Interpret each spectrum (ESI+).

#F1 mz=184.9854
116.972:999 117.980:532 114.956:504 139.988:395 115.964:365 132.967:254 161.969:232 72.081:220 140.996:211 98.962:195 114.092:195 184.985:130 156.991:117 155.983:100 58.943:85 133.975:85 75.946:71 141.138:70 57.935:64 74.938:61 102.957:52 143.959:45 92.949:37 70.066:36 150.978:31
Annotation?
Likely inorganic or metal-containing ion. Confidence 0.80. Retention time: 337 s.

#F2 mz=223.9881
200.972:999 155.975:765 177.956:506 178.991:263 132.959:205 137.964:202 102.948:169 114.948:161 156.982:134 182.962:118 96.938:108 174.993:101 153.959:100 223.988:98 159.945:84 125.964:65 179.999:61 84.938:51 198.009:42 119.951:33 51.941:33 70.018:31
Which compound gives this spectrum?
Likely inorganic or metal-containing ion. Confidence 0.80. Retention time: 338 s.

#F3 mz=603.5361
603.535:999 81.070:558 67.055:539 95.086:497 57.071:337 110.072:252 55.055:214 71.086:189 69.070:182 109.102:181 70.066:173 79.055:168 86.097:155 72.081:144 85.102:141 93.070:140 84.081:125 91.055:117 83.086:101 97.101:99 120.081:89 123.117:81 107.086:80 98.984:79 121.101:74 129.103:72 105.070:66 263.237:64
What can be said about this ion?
By mass alone: 129.103 C6H13N2O+, 123.117 C9H15+, 121.101 C9H13+, 120.081 C8H10N+, 110.072 C5H8N3+, 109.102 C8H13+, 107.086 C8H11+, 105.070 C8H9+, 97.101 C7H13+, 95.086 C7H11+, 93.070 C7H9+, 91.055 C7H7+, 86.097 C5H12N+, 85.102 C6H13+, 84.081 C5H10N+, 83.086 C6H11+, 81.070 C6H9+, 79.055 C6H7+, 72.081 C4H10N+, 71.086 C5H11+, 70.066 C4H8N+, 69.070 C5H9+, 67.055 C5H7+, 57.071 C4H9+, 55.055 C4H7+. Often a marker: 120.081 (phenylalanine immonium), 110.072 (histidine immonium), 91.055 (benzyl or tropylium); isomers are possible. Retention time: 343 s.

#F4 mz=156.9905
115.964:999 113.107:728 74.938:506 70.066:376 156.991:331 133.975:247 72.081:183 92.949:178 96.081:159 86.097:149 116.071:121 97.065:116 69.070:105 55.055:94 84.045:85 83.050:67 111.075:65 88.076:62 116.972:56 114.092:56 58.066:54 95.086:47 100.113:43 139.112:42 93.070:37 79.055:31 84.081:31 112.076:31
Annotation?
Likely inorganic or metal-containing ion. A better scan would help confirm this. Confidence 0.78. Retention time: 338 s.

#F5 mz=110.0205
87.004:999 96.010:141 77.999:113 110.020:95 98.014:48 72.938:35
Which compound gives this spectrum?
Reads as magnesium adduct ion (MgC2H4N3O+). A better scan would help confirm this. Confidence 0.90. Retention time: 343 s.

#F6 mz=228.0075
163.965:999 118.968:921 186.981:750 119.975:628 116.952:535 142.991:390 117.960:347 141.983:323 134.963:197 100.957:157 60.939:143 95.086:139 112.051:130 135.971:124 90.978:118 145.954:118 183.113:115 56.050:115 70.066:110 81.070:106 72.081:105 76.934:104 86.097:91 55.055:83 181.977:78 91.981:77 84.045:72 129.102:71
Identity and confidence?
Likely inorganic or metal-containing ion. Confidence 0.80. Retention time: 340 s.

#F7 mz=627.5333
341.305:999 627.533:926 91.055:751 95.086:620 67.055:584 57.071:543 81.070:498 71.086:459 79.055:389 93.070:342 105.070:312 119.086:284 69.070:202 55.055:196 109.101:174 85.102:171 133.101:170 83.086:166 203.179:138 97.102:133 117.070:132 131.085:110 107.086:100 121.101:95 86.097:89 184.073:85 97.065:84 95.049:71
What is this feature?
Best ion formula, uncertain: C41H71O4+. Confidence 0.51. Retention time: 336 s.
Annotated peaks: 627.533 precursor | 341.305 C21H41O3+ | 133.101 C10H13+ | 131.085 C10H11+ | 121.101 C9H13+ | 119.086 C9H11+ | 117.070 C9H9+ | 109.101 C8H13+ | 107.086 C8H11+ | 105.070 C8H9+ | 97.102 C7H13+ | 97.065 C6H9O+ | 95.086 C7H11+ | 95.049 C6H7O+ | 93.070 C7H9+ | 91.055 C7H7+ | 85.102 C6H13+ | 83.086 C6H11+ | 81.070 C6H9+ | 79.055 C6H7+ | 71.086 C5H11+ | 69.070 C5H9+ | 67.055 C5H7+ | 57.071 C4H9+ | 55.055 C4H7+

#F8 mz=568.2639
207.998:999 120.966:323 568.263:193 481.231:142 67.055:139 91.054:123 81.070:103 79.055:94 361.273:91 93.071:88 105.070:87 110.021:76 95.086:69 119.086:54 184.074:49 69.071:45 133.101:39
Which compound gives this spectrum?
Tentatively the lipid LPS 20:4 (C26H44NO9P, [M+Na]+). Confidence 0.53. Retention time: 335 s.
Annotated peaks: 568.263 precursor | 207.998 C3H8NNaO6P+ | 119.086 C9H11+ | 110.021 C3H5NNaO2+ | 105.070 C8H9+ | 95.086 C7H11+ | 93.071 C7H9+ | 91.054 C7H7+ | 81.070 C6H9+ | 79.055 C6H7+ | 69.071 C5H9+ | 67.055 C5H7+

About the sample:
Organism or sample type: Golden Syrian hamster
Instrument: Q Exactive Plus
Treatment: antibiotics
Health: infected with Leishmania donovani
Material: spleen
Method: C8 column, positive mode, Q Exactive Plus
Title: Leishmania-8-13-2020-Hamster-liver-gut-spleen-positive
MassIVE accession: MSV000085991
